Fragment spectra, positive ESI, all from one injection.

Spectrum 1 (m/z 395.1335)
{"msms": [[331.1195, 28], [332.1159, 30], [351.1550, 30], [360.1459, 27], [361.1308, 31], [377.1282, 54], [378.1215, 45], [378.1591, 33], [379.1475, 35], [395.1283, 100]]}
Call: Likely metal adduct ion. Confidence 0.71. RT = 3.3 min

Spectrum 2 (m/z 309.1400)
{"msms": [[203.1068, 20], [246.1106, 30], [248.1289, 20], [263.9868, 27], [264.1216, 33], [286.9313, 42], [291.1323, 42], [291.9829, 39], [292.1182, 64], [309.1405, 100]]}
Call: No annotation. RT = 3.3 min

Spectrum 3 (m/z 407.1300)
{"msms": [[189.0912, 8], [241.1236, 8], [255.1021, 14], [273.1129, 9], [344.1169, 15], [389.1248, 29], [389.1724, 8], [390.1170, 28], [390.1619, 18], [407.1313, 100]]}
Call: Best ion formula, uncertain: C20H23O9+. A better scan would help confirm this. Confidence 0.78. RT = 3.3 min.
Peak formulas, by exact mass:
- 189.0912 C12H13O2+
- 241.1236 C16H17O2+
- 255.1021 C16H15O3+
- 273.1129 C16H17O4+
- 389.1248 C20H21O8+ (loss of H2O)
- 407.1313 precursor

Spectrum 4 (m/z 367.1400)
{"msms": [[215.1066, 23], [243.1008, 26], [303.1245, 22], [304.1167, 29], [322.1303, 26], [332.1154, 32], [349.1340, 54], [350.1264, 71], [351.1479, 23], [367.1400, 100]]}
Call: Likely metal adduct ion. Confidence 0.52. RT = 3.3 min

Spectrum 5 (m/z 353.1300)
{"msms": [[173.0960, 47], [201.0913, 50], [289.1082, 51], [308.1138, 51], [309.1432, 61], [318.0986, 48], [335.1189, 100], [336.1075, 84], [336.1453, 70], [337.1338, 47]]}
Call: Losses from the precursor: H2O to 335.1189. RT = 3.3 min

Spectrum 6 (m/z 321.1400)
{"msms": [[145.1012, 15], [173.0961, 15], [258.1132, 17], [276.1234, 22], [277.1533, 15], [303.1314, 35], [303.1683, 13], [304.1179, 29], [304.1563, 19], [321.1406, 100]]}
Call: Likely metal adduct ion. Confidence 0.56. RT = 3.3 min

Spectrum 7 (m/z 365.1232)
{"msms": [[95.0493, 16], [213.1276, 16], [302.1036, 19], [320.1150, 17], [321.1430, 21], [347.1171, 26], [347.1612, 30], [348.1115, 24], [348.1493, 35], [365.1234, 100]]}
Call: No confident match or formula. RT = 3.3 min

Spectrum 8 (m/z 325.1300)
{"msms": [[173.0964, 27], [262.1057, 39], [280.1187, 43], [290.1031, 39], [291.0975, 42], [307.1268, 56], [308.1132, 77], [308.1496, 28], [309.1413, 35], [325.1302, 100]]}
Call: Reads as calcium adduct ion (CaC13H26O5Na+). Confidence 0.71. RT = 3.3 min

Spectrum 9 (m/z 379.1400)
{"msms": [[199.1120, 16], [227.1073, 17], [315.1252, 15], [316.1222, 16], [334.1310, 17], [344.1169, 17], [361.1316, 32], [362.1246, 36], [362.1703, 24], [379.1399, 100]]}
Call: Best ion formula, uncertain: C19H23O8+. A better scan would help confirm this. RT = 3.3 min

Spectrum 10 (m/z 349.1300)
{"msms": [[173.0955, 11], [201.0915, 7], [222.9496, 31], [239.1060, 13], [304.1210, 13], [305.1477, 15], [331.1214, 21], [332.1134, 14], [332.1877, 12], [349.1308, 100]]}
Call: Best ion formula, uncertain: C18H21O7+. A better scan would help confirm this. RT = 3.4 min

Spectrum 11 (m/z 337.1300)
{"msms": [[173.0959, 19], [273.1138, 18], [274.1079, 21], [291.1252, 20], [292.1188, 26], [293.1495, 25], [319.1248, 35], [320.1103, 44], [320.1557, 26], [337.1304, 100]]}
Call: Reads as calcium adduct ion (CaC14H23N3O4+). A better scan would help confirm this. Confidence 0.59. RT = 3.4 min

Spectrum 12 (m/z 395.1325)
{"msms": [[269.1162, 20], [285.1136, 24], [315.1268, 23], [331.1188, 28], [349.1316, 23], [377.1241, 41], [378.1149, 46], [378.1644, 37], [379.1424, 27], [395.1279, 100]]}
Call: Likely metal adduct ion. Confidence 0.71. RT = 3.4 min

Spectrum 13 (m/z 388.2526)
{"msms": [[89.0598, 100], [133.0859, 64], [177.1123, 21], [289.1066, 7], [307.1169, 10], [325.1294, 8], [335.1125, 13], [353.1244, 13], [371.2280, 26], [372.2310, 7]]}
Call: Likely Octaethylene glycol, OCCOCCOCCOCCOCCOCCOCCOCCO (C16H34O9, [M+NH4]+). Class: Organooxygen compounds. A better scan would help confirm this. Confidence 0.76. RT = 3.4 min.
Chance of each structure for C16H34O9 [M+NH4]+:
- 76% Octaethylene glycol, OCCOCCOCCOCCOCCOCCOCCOCCO
- 24% none of these
Peak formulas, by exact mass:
- 89.0598 C4H9O2+ from *CCOCCO
- 133.0859 C6H13O3+ from *CCOCCOCCO
- 177.1123 C8H17O4+ from *CCOCCOCCOCCO
- 371.2280 C16H35O9+ (loss of NH3)

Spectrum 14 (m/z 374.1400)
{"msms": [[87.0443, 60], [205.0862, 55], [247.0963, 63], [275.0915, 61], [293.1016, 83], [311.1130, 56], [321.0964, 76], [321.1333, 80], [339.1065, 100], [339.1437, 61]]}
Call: Reads as calcium adduct ion (CaC16H29NO4Cl+). A better scan would help confirm this. Confidence 0.68. RT = 3.4 min

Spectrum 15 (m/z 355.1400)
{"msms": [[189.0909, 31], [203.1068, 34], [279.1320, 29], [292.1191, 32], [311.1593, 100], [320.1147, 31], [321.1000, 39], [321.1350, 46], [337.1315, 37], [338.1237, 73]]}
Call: Likely metal adduct ion. Confidence 0.67. RT = 3.4 min

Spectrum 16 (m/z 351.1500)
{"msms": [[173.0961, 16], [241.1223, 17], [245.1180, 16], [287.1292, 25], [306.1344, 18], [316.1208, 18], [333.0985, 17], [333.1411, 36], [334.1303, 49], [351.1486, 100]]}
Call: Reads as calcium adduct ion (CaC14H31O5S+). Confidence 0.57. RT = 3.4 min

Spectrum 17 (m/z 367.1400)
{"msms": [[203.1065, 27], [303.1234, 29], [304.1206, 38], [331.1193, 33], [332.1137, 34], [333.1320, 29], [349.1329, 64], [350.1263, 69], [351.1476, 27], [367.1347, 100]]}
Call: Likely metal adduct ion. Confidence 0.52. RT = 3.4 min

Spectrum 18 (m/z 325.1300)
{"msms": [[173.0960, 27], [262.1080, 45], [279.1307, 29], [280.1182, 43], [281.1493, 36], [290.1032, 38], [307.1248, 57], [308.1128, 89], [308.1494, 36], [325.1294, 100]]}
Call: Reads as calcium adduct ion (CaC13H26O5Na+). Confidence 0.71. RT = 3.4 min

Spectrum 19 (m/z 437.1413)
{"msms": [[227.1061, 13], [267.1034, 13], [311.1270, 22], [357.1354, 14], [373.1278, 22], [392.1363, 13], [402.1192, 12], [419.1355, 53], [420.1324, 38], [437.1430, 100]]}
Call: Best ion formula, uncertain: C21H25O10+. A better scan would help confirm this. Confidence 0.73. RT = 3.4 min.
Peak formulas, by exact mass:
- 227.1061 C15H15O2+
- 267.1034 C17H15O3+
- 311.1270 C19H19O4+
- 357.1354 C20H21O6+ (loss of CH4O4)
- 373.1278 C20H21O7+ (loss of CH2O2 + H2O)
- 419.1355 C21H23O9+ (loss of H2O)
- 437.1430 precursor

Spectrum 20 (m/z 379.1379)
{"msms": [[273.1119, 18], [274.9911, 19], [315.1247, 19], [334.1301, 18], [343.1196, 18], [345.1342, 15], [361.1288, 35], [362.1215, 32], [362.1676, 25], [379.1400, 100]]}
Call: Likely formula C19H22O8 ([M+H]+, ion C19H23O8+). A better scan would help confirm this. Confidence 0.73. RT = 3.5 min.
Peak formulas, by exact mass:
- 273.1119 C16H17O4+
- 315.1247 C18H19O5+ (loss of CH2O2 + H2O)
- 343.1196 C19H19O6+ (loss of 2 H2O)
- 361.1288 C19H21O7+ (loss of H2O)
- 379.1400 precursor

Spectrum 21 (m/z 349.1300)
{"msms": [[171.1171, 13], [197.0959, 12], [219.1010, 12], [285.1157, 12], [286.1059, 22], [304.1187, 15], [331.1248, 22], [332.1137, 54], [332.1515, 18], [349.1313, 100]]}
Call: Losses from the precursor: CH2O2 + H2O to 285.1157. Small ions: 171.1171 C13H15+. RT = 3.5 min

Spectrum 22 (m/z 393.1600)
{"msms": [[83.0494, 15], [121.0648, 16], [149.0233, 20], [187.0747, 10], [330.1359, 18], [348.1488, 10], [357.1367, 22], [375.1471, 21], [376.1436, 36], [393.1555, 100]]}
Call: No confident match or formula. RT = 3.5 min

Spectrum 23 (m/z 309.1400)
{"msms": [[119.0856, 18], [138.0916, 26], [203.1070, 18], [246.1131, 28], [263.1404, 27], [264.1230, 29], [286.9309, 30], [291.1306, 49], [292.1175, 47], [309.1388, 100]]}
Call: Reads as calcium adduct ion (CaC12H29O4S+). Confidence 0.53. RT = 3.5 min

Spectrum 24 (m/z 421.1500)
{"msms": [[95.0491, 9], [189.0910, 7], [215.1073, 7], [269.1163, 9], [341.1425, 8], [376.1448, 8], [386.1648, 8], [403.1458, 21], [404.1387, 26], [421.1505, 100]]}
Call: Unknown. RT = 3.5 min

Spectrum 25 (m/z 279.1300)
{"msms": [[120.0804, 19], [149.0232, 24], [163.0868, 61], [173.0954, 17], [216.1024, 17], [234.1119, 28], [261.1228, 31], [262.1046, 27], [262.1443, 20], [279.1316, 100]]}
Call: Losses from the precursor: NH3 to 262.1046. Small ions: 120.0804 C8H10N+. RT = 3.5 min

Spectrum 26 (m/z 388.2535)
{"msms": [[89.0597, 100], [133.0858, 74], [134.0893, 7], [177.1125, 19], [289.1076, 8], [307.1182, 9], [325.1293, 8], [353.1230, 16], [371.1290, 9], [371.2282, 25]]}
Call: Likely Octaethylene glycol, OCCOCCOCCOCCOCCOCCOCCOCCO (C16H34O9, [M+NH4]+). Class: Organooxygen compounds. Confidence 0.87. RT = 3.5 min.
Chance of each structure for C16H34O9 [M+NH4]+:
- 87% Octaethylene glycol, OCCOCCOCCOCCOCCOCCOCCOCCO
- 13% none of these
Peak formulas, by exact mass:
- 89.0597 C4H9O2+ from *CCOCCO
- 133.0858 C6H13O3+ from *CCOCCOCCO
- 177.1125 C8H17O4+ from *CCOCCOCCOCCO
- 371.2282 C16H35O9+ (loss of NH3)

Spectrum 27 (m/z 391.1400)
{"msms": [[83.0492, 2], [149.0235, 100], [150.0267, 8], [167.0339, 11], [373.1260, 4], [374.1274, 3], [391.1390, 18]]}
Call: Tentative formulas, best first: C20H23O8+ 0.83. The first would be C20H22O8 as [M+H]+. Under C20H23O8+: assigned ions: 373.1260 C20H21O7+, 167.0339 C8H7O4+, 149.0235 C8H5O3+. RT = 3.5 min

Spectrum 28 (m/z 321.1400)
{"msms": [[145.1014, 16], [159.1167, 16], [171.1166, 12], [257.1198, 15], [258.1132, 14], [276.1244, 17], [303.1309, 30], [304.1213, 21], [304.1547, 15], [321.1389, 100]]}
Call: Losses from the precursor: H2O to 303.1309. RT = 3.5 min

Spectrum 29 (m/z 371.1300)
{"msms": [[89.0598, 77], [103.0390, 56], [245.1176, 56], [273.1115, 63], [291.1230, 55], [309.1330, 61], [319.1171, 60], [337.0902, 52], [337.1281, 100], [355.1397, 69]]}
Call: Small ions: 103.0390 C4H7O3+, 89.0598 C4H9O2+. RT = 3.5 min

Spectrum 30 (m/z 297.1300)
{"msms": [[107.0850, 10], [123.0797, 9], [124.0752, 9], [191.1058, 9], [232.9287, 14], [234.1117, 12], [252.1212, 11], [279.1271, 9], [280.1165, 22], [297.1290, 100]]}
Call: Reads as calcium adduct ion (CaC13H25N2OS+). Confidence 0.55. RT = 3.5 min

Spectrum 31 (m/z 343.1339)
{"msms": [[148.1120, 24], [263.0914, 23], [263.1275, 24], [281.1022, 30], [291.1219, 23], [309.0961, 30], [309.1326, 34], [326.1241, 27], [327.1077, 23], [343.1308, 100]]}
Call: Small ions: 148.1120 C10H14N+. RT = 3.5 min

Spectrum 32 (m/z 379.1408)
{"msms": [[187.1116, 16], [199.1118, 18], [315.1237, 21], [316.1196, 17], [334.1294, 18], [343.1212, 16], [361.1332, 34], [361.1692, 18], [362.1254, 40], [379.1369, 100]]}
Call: Best ion formula, uncertain: C19H23O8+. A better scan would help confirm this. Confidence 0.72. RT = 3.5 min.
Peak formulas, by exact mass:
- 187.1116 C13H15O+
- 199.1118 C14H15O+
- 315.1237 C18H19O5+ (loss of CH2O2 + H2O)
- 379.1369 precursor

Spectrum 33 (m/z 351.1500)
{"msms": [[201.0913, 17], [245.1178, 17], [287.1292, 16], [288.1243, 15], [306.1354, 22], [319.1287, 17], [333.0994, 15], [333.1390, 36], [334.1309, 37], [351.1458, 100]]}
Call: Losses from the precursor: H2O to 333.1390. RT = 3.6 min

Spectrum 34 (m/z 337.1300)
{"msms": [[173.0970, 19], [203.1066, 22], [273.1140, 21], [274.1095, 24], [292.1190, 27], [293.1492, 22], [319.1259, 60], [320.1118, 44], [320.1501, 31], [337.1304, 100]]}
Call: Losses from the precursor: CH2O2 + H2O to 273.1140. RT = 3.6 min

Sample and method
Source given for the study: environmental samples
Mass spectrometer: Q Exactive
Preparation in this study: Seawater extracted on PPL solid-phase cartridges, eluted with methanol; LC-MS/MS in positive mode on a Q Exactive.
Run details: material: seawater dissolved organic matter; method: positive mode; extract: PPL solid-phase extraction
Title: Marine DOM Hawaii K-Bay Survey
